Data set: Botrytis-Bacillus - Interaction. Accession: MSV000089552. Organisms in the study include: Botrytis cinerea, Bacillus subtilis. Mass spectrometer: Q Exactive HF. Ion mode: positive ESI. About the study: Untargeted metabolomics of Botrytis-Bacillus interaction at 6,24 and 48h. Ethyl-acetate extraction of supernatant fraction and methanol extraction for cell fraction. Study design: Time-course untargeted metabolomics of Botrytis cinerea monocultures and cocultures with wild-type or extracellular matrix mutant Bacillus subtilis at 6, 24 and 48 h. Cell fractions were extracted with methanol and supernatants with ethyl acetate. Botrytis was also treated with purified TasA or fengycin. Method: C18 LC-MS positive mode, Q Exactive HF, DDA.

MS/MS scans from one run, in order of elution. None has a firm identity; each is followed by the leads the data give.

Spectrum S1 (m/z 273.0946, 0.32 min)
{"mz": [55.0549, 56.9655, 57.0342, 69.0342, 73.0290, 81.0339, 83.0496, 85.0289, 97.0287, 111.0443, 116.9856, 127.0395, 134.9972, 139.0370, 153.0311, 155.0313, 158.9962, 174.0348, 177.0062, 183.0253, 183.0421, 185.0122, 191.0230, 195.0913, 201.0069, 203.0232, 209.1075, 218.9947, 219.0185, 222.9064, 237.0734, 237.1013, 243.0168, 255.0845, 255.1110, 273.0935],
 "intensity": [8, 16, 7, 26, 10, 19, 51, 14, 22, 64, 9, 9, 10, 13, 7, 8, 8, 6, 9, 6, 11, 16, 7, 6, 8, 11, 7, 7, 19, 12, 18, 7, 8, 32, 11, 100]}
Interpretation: Tentative composition C10H18NaO7+. This scan alone may not settle the call. (p = 0.79).
Annotated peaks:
55.0549 = C4H7+
57.0342 = C3H5O+
69.0342 = C4H5O+
73.0290 = C3H5O2+
81.0339 = C5H5O+
83.0496 = C5H7O+
85.0289 = C4H5O2+
97.0287 = C5H5O2+
111.0443 = C6H7O2+
127.0395 = C6H7O3+
139.0370 = C5H8NaO3+
155.0313 = C5H8NaO4+
255.0845 = C10H16NaO6+ (H2O lost)
273.0935 = C10H18NaO7+ precursor

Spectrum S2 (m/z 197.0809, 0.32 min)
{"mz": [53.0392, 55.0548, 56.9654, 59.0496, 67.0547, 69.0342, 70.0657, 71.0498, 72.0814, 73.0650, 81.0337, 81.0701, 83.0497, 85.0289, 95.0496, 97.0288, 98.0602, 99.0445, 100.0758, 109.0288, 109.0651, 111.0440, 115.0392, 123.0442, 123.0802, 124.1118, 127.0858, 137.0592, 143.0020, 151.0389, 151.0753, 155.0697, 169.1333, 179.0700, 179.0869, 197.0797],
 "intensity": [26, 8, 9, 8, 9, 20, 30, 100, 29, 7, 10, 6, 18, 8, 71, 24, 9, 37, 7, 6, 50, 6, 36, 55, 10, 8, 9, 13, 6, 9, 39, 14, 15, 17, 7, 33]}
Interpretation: Losses from the precursor: H2O to 179.0700, C2H2O to 155.0697, CH2O2 to 151.0753, C2H4O2 to 137.0592. Small ions: 123.0442 C7H7O2+, 115.0392 C5H7O3+, 109.0651 C7H9O+, 109.0288 C6H5O2+, 99.0445 C5H7O2+, 97.0288 C5H5O2+, 95.0496 C6H7O+, 85.0289 C4H5O2+, 83.0497 C5H7O+, 81.0701 C6H9+, 81.0337 C5H5O+, 73.0650 C4H9O+, 71.0498 C4H7O+, 69.0342 C4H5O+, 67.0547 C5H7+, 59.0496 C3H7O+, 55.0548 C4H7+, 53.0392 C4H5+.

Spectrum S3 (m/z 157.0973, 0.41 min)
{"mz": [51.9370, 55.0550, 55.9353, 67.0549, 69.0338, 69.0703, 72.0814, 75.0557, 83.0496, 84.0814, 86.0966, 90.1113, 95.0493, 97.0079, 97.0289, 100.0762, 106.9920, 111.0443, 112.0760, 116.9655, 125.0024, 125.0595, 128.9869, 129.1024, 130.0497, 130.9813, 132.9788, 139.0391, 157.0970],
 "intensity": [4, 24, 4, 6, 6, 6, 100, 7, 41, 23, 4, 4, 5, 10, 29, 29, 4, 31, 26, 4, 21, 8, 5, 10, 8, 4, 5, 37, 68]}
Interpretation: Ion C7H13N2O2+, likely [M+H]+ of C7H12N2O2; structure open. (p = 0.86).
Chance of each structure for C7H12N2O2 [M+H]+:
CC(C)C1NC(=O)CNC1=O: 0.13
3-propylpiperazine-2,5-dione, CCCC1NC(=O)CNC1=O: 0.03
none of these: 0.84
Annotated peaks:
55.0550 = C4H7+
67.0549 = C5H7+ (C2H6N2O2 lost)
69.0338 = C4H5O+ (C3H8N2O lost)
69.0703 = C5H9+ (C2H4N2O2 lost)
72.0814 = C4H10N+ (C3H3NO2 lost)
75.0557 = C2H7N2O+ (C5H6O lost)
83.0496 = C5H7O+ (C2H6N2O lost)
84.0814 = C5H10N+ (C2H3NO2 lost)
86.0966 = C5H12N+ (C2HNO2 lost)
95.0493 = C6H7O+ (CH6N2O lost)
97.0289 = C5H5O2+ (C2H8N2 lost)
100.0762 = C5H10NO+ (C2H3NO lost)
111.0443 = C6H7O2+ (CH6N2 lost)
112.0760 = C6H10NO+ (CH3NO lost)
129.1024 = C6H13N2O+ (CO lost)
157.0970 = C7H13N2O2+ precursor

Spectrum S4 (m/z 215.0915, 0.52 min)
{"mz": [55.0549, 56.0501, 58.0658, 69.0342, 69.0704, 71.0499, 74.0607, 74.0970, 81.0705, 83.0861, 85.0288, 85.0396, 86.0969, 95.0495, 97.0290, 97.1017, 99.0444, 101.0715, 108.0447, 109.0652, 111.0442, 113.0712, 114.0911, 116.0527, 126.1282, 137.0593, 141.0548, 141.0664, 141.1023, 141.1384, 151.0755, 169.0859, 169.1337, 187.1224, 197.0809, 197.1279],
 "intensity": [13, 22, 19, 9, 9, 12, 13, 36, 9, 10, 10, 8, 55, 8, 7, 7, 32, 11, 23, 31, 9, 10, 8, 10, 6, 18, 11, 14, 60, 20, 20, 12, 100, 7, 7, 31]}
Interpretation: Losses from the precursor: CH2O2 to 169.0859, CH2O2 + H2O to 151.0755. Small ions: 141.0664 C6H9N2O2+, 141.0548 C7H9O3+, 113.0712 C5H9N2O+, 111.0442 C6H7O2+, 109.0652 C7H9O+, 108.0447 C6H6NO+, 99.0444 C5H7O2+, 97.1017 C7H13+, 97.0290 C5H5O2+, 95.0495 C6H7O+, 85.0396 C3H5N2O+, 85.0288 C4H5O2+, 83.0861 C6H11+, 81.0705 C6H9+, 74.0607 C3H8NO+, 71.0499 C4H7O+, 69.0704 C5H9+, 69.0342 C4H5O+, 58.0658 C3H8N+, 56.0501 C3H6N+, 55.0549 C4H7+.

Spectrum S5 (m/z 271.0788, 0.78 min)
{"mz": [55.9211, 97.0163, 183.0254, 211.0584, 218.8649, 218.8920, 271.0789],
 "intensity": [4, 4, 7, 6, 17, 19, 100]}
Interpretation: Composition C10H16NaO7+; not identified further. This ion alone may not settle the call.

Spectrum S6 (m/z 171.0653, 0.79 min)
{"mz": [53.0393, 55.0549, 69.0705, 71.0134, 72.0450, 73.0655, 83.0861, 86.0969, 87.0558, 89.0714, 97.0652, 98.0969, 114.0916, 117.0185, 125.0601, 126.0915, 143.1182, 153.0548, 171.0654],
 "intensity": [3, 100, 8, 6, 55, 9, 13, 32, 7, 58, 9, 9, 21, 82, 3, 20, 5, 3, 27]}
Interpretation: Small ions: 97.0652 C6H9O+, 89.0714 C3H9N2O+, 83.0861 C6H11+, 73.0655 C4H9O+, 71.0134 C3H3O2+, 69.0705 C5H9+, 55.0549 C4H7+.

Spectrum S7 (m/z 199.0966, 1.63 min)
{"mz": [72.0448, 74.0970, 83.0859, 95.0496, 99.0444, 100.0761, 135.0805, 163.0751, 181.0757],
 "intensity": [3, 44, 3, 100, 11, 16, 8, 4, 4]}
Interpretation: Ion C10H15O4+, likely [M+H]+ of C10H14O4; structure open. (p = 0.89).
Annotated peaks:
95.0496 = C6H7O+
99.0444 = C5H7O2+
135.0805 = C9H11O+ (CH2O2 + H2O lost)
163.0751 = C10H11O2+ (2 H2O lost)

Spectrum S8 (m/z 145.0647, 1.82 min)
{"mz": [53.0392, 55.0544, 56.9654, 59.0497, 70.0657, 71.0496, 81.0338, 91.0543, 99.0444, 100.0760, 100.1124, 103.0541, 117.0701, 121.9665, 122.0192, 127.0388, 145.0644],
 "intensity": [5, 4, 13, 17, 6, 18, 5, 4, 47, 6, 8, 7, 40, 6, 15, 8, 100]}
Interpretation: Losses from the precursor: CO to 117.0701, C2H2O to 103.0541. Small ions: 117.0701 C9H9+, 103.0541 C8H7+, 91.0543 C7H7+, 71.0496 C4H7O+, 70.0657 C4H8N+, 53.0392 C4H5+.

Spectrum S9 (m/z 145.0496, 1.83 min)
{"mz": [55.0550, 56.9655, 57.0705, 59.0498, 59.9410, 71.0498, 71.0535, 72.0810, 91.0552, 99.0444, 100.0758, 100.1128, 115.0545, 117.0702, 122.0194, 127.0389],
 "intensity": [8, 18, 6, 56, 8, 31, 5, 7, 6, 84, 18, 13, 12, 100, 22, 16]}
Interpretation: Composition C6H9O4+; not identified further. This scan alone may not settle the call. (p = 0.98).
Annotated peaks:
55.0550 = C4H7+ (C2H2O4 lost)
57.0705 = C4H9+ (C2O4 lost)
59.0498 = C3H7O+ (C3H2O3 lost)
71.0498 = C4H7O+ (C2H2O3 lost)
99.0444 = C5H7O2+ (CH2O2 lost)
127.0389 = C6H7O3+ (H2O lost)

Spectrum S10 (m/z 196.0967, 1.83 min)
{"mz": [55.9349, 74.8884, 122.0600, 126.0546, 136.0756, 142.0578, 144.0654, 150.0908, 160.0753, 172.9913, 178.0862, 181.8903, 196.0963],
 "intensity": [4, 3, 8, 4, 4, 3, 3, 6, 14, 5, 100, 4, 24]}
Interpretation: Ion C10H14NO3+, likely [M+H]+ of C10H13NO3; structure open. (p = 0.79).
Chance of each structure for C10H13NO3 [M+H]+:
CCCNc1c(O)cccc1C(=O)O: 0.10
2-(4-hydroxyanilino)butanoic acid, CCC(Nc1ccc(O)cc1)C(=O)O: 0.04
none of these: 0.86
Annotated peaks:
122.0600 = C7H8NO+ (C3H6O2 lost)
126.0546 = C6H8NO2+ (C4H6O lost)
136.0756 = C8H10NO+ (C2H4O2 lost)
150.0908 = C9H12NO+ (CH2O2 lost)
160.0753 = C10H10NO+ (2 H2O lost)
178.0862 = C10H12NO2+ (H2O lost)
196.0963 = C10H14NO3+ precursor

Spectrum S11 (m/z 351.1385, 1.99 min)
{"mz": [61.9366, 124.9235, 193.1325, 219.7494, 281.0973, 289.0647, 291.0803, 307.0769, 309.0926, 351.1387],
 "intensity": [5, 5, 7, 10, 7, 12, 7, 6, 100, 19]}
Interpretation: Candidate ion formulas, none certain: C25H19O2+ 0.66. Assuming C25H19O2+: peaks explained: 309.0926 C22H13O2+, 281.0973 C21H13O+. Losses from the precursor: C3H6 to 309.0926.

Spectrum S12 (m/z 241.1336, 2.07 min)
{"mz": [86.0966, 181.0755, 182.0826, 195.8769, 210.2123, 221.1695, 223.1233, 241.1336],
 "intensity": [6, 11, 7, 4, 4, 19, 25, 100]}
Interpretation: Losses from the precursor: H2O to 223.1233. Small ions: 86.0966 C5H12N+. Commonly read as 86.0966 (leucine or isoleucine immonium), though other structures fit.

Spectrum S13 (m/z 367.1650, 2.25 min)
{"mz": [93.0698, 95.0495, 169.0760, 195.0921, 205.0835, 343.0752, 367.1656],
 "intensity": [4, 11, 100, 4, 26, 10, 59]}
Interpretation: Tentative composition C21H23N2O4+. (p = 0.55).
Annotated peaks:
95.0495 = C6H7O+
169.0760 = C11H9N2+
195.0921 = C13H11N2+
367.1656 = C21H23N2O4+ precursor

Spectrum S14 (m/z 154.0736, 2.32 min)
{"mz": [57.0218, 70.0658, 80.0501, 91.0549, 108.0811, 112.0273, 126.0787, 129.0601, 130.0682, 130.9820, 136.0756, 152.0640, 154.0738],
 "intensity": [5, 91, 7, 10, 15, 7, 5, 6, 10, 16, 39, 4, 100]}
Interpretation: Small ions: 108.0811 C7H10N+, 80.0501 C5H6N+.

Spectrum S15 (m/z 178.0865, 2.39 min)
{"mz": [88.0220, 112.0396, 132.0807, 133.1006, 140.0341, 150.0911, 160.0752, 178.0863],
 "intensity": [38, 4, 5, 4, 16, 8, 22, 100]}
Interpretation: Composition C10H12NO2+; not identified further. This scan alone may not settle the call.
